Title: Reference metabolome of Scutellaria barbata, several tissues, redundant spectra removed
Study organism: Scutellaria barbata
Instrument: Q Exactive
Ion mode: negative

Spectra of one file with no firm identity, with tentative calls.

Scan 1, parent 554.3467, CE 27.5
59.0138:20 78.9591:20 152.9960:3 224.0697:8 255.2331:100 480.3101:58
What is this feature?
Likely the lipid LPC 16:0 (C24H50NO7P, [M+CH3COO]-).
Peaks: m/z 59.0138 C2H3O2-; m/z 78.9591 O3P-; m/z 224.0697 C7H15NO5P-; m/z 255.2331 C16H31O2-; m/z 480.3101 C23H47NO7P-

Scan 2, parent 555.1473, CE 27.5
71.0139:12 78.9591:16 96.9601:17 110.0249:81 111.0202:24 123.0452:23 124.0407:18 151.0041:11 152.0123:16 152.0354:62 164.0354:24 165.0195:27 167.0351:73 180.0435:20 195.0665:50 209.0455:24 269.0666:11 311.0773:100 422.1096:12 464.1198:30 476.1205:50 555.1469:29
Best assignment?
Candidate ion formulas, none certain: C23H27N2O14- 0.74. The first would be C23H28N2O14 as [M-H]-. Assuming C23H27N2O14-: fragment formulas: 476.1205 C22H22NO11-, 464.1198 C21H22NO11-, 422.1096 C19H20NO10-, 311.0773 C14H15O8-, 269.0666 C12H13O7-, 209.0455 C10H9O5-, 195.0665 C10H11O4-, 167.0351 C8H7O4-, 165.0195 C8H5O4-, 164.0354 C8H6NO3-, 152.0354 C7H6NO3-, 124.0407 C6H6NO2-, 123.0452 C7H7O2-, 111.0202 C4H3N2O2-, 110.0249 C5H4NO2-, 71.0139 C3H3O2-. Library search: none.

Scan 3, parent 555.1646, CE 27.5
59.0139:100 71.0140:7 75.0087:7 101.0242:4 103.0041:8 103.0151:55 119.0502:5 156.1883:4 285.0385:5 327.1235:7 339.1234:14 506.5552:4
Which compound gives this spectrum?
Ion C26H32ClO11-, likely [M+Cl]- of C26H32O11; structure open.
Possible structures for C26H32O11 [M+Cl]- (probability): COc1cc(CCCO)cc2c1OC(c1ccc3c(c1)OCO3)C2COC1OC(CO)C(O)C(O)C1O, p=22%; COc1cc(C2Oc3c(OC)cc(C=CCOC4OC(CO)C(O)C(O)C4O)cc3C2CO)ccc1O, p=22%; COc1cc(C2Oc3c(OC)cc(C=CCO)cc3C2COC2OC(CO)C(O)C(O)C2O)ccc1O, p=3%; none of these, p=53%
Peaks: m/z 59.0139 C2H3O2-; m/z 71.0140 C3H3O2-; m/z 75.0087 C2H3O3-; m/z 101.0242 C4H5O3-; m/z 103.0041 C3H3O4-; m/z 119.0502 C8H7O-; m/z 285.0385 C9H14ClO8-; m/z 327.1235 C19H19O5-; m/z 339.1234 C20H19O5-

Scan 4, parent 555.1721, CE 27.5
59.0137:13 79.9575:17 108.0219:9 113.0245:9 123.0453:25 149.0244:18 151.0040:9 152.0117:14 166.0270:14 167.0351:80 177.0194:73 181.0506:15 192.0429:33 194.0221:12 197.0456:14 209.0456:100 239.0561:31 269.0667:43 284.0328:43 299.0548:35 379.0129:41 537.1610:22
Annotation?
Ion C25H31O14-, likely [M-H]- of C25H32O14; structure open.
Peaks: m/z 59.0137 C2H3O2-; m/z 113.0245 C5H5O3-; m/z 123.0453 C7H7O2-; m/z 149.0244 C8H5O3-; m/z 152.0117 C7H4O4-•; m/z 166.0270 C8H6O4-•; m/z 167.0351 C8H7O4-; m/z 177.0194 C9H5O4-; m/z 181.0506 C9H9O4-; m/z 192.0429 C10H8O4-•; m/z 194.0221 C9H6O5-•; m/z 197.0456 C9H9O5-; m/z 209.0456 C10H9O5-; m/z 239.0561 C11H11O6-; m/z 269.0667 C12H13O7-; m/z 284.0328 C15H8O6-•; m/z 537.1610 C25H29O13-

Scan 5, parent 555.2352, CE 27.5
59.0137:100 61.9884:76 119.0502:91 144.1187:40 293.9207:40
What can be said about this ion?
Ion formula probably C29H35N2O9-.
Peaks: m/z 59.0137 C2H3O2-; m/z 119.0502 C8H7O-

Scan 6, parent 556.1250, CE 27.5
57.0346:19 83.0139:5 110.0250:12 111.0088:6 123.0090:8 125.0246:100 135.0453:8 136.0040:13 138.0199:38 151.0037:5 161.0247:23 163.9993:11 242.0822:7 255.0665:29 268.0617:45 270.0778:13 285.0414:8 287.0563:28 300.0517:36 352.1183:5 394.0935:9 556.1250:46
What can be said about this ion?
Candidate ion formulas, none certain: C30H22NO10- 0.88. Assuming C30H22NO10-: peaks explained: 394.0935 C21H16NO7-, 300.0517 C15H10NO6-, 287.0563 C15H11O6-, 285.0414 C15H9O6-, 270.0778 C15H12NO4-, 268.0617 C15H10NO4-, 255.0665 C15H11O4-, 242.0822 C14H12NO3-, 161.0247 C9H5O3-, 138.0199 C6H4NO3-, 135.0453 C8H7O2-, 125.0246 C6H5O3-, 111.0088 C5H3O3-, 110.0250 C5H4NO2-, 83.0139 C4H3O2-, 57.0346 C3H5O-. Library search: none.

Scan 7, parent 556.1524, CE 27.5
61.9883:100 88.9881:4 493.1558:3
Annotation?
Ion formula probably C27H28Cl2N5O4-.

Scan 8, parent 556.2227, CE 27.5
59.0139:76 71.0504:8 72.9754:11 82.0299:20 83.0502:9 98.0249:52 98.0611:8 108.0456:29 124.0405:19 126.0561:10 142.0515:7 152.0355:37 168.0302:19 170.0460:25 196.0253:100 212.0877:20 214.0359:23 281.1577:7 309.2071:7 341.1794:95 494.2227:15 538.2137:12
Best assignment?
Mass differences fit H2O to 538.2137. Candidate ion formulas, none certain: C26H38NO10S- 0.88. The first would be C26H39NO10S as [M-H]-. Assuming C26H38NO10S-: fragment formulas: 538.2137 C26H36NO9S-, 494.2227 C25H36NO7S-, 341.1794 C18H29O4S-, 309.2071 C18H29O4-, 281.1577 C16H25O2S-, 214.0359 C8H8NO6-, 196.0253 C8H6NO5-, 170.0460 C7H8NO4-, 168.0302 C7H6NO4-, 152.0355 C7H6NO3-, 142.0515 C6H8NO3-, 126.0561 C6H8NO2-, 124.0405 C6H6NO2-, 108.0456 C6H6NO-, 98.0611 C5H8NO-, 98.0249 C4H4NO2-, 83.0502 C5H7O-, 82.0299 C4H4NO-, 72.9754 C2HOS-, 71.0504 C4H7O-, 59.0139 C2H3O2-. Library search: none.

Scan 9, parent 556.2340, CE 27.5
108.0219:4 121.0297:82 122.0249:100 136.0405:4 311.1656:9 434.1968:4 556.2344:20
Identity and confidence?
[M-H]- of C33H35NO7; a weak lead is Scutebarbatine B, CC1=CCCC2C1(C)C(OC(=O)c1cccnc1)C(OC(=O)c1ccccc1)C(C)(O)C2(C)C=CC1=CC(=O)OC1 or something close to it. Class: Prenol lipids.
Possible structures for C33H35NO7 [M-H]- (probability): Scutebarbatine Y, CC1=CCCC2C1(C)C(OC(=O)c1ccccc1)C(OC(=O)c1cccnc1)C(C)(O)C2(C)C=CC1=CC(=O)OC1, p=15%; Scutebarbatine B, CC1=CCCC2C1(C)C(OC(=O)c1cccnc1)C(OC(=O)c1ccccc1)C(C)(O)C2(C)C=CC1=CC(=O)OC1, p=15%; none of these, p=70%
Peaks: m/z 121.0297 C7H5O2-; m/z 122.0249 C6H4NO2-; m/z 311.1656 C20H23O3-; m/z 556.2344 C33H34NO7- precursor

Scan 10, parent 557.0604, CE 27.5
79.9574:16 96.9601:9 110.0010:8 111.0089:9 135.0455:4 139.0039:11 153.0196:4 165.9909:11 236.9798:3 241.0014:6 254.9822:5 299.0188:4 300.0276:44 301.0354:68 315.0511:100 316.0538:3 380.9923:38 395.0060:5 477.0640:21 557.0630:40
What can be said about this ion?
Ion C22H21O15S-, likely [M-H]- of C22H22O15S; structure open.
Possible structures for C22H22O15S [M-H]- (probability): 8-hydroxyluteolin 4'-methyl ether 8-glucoside-3'-sulfate, COc1ccc(-c2cc(=O)c3c(O)cc(O)c(OC4OC(CO)C(O)C(O)C4O)c3o2)cc1OS(=O)(=O)O, p=14%; COc1ccc(-c2oc3cc(OS(=O)(=O)O)cc(O)c3c(=O)c2OC2OC(CO)C(O)C(O)C2O)cc1O, p=10%; none of these, p=76%
Peaks: m/z 96.9601 HO4S-; m/z 111.0089 C5H3O3-; m/z 254.9822 C6H7O9S-; m/z 300.0276 C15H8O7-•; m/z 301.0354 C15H9O7-; m/z 315.0511 C16H11O7-; m/z 380.9923 C15H9O10S-; m/z 557.0630 C22H21O15S- precursor

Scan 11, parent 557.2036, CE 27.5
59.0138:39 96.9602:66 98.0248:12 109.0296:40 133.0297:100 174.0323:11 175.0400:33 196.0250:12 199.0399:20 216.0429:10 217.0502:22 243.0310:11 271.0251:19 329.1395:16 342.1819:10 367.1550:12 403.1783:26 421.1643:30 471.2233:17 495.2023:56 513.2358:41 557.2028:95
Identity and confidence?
Ion formula probably C29H33O11-.
Peaks: m/z 59.0138 C2H3O2-; m/z 109.0296 C6H5O2-; m/z 133.0297 C8H5O2-; m/z 174.0323 C10H6O3-•; m/z 175.0400 C10H7O3-; m/z 199.0399 C12H7O3-; m/z 217.0502 C12H9O4-; m/z 243.0310 C13H7O5-; m/z 329.1395 C19H21O5-; m/z 367.1550 C22H23O5-; m/z 495.2023 C28H31O8-; m/z 557.2028 C29H33O11- precursor

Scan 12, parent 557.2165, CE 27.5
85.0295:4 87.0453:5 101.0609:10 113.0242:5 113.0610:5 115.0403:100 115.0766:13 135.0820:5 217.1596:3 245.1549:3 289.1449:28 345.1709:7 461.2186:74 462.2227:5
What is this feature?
Candidate ion formulas, none certain: C26H38O11P- 0.78. The first would be C26H39O11P as [M-H]-. Assuming C26H38O11P-: fragments: 461.2186 C25H33O8-, 345.1709 C20H25O5-, 289.1449 C17H21O4-, 135.0820 C9H11O-, 115.0766 C6H11O2-, 115.0403 C5H7O3-, 113.0610 C6H9O2-, 113.0242 C5H5O3-, 101.0609 C5H9O2-, 87.0453 C4H7O2-. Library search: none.

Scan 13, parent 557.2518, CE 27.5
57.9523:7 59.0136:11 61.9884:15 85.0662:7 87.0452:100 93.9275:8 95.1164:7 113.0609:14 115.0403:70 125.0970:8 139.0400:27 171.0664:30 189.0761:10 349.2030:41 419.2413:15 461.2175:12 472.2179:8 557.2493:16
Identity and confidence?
Low-mass fragments fit 171.0664 C8H11O4-, 139.0400 C7H7O3-, 125.0970 C8H13O-, 115.0403 C5H7O3-, 113.0609 C6H9O2-, 87.0452 C4H7O2-, 85.0662 C5H9O-, 59.0136 C2H3O2-. Candidate ion formulas, none certain: C29H37N2O9- 0.09. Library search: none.

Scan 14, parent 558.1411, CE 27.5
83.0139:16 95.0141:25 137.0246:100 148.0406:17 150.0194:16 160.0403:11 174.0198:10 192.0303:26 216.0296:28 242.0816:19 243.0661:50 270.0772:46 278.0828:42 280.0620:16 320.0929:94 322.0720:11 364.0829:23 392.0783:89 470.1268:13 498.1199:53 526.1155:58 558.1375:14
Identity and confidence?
Ion formula probably C30H24NO10-.
Peaks: m/z 83.0139 C4H3O2-; m/z 95.0141 C5H3O2-; m/z 137.0246 C7H5O3-; m/z 148.0406 C8H6NO2-; m/z 150.0194 C7H4NO3-; m/z 160.0403 C9H6NO2-; m/z 192.0303 C9H6NO4-; m/z 216.0296 C11H6NO4-; m/z 242.0816 C14H12NO3-; m/z 243.0661 C14H11O4-; m/z 270.0772 C15H12NO4-; m/z 278.0828 C17H12NO3-; m/z 280.0620 C16H10NO4-; m/z 320.0929 C19H14NO4-; m/z 322.0720 C18H12NO5-; m/z 364.0829 C20H14NO6-; m/z 392.0783 C21H14NO7-; m/z 470.1268 C27H20NO7-; m/z 498.1199 C28H20NO8-; m/z 526.1155 C29H20NO9-; m/z 558.1375 C30H24NO10- precursor

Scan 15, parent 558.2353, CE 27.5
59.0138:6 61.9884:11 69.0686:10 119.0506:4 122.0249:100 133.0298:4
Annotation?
Candidate ion formulas, none certain: C29H36NO10- 0.87. Assuming C29H36NO10-: assigned ions: 122.0249 C6H4NO2-, 59.0138 C2H3O2-. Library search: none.
